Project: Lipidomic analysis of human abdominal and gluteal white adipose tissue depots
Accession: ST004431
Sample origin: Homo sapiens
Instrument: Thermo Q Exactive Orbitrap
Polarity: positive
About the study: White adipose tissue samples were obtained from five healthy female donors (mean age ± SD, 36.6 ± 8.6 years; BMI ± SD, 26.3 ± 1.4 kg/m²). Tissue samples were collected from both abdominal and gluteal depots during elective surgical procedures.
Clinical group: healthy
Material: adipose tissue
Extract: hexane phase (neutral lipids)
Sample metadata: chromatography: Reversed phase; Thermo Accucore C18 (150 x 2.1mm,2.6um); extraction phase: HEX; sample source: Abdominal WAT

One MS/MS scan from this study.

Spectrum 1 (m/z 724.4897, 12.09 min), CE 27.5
57.0707 2
95.0861 1
96.9638 1
399.1180 1
451.3430 1
455.1808 12
511.2441 100 C24H41NaO8P+
567.3063 8 C28H49NaO8P+
Identity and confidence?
Ion C38H72NNaO8P+, likely [M+Na]+ of C38H72NO8P; structure open. A better scan would help confirm this. Confidence 0.79.
